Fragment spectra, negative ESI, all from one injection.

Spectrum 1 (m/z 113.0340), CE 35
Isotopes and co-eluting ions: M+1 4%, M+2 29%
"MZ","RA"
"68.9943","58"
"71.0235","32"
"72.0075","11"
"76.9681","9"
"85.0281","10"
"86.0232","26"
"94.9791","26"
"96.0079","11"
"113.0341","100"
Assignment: Losses from the precursor: NH3 to 96.0079, HCN to 86.0232, C2H2O to 71.0235. Formula: undetermined. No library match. Retention time: 22.7 min.

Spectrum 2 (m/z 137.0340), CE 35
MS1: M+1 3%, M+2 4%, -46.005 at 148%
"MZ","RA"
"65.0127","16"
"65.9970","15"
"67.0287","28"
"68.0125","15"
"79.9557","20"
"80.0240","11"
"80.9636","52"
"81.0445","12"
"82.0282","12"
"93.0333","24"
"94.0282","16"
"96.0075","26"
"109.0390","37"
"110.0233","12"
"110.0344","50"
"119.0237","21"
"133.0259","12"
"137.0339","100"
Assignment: Losses from the precursor: H2O to 119.0237, HCN to 110.0233, CO to 109.0390, HNCO to 94.0282. Formula: undetermined. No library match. Retention time: 22.8 min.

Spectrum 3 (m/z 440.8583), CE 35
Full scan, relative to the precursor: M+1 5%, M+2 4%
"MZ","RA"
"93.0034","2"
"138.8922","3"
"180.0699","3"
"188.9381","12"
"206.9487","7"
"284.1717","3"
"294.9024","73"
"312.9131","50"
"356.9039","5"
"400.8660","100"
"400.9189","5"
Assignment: Reads as inorganic or metal-containing ion. Confidence 0.80. Retention time: 22.7 min.

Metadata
Species: Mus musculus
MS platform: Thermo Q Exactive Orbitrap
Sample: genotype: wild type; method: HILIC, polarity switching, 13C-glucose tracing; material: placenta; chromatography: HILIC; SeQuant ZIC-HILIC (150 x 2.1mm,5um)
Title: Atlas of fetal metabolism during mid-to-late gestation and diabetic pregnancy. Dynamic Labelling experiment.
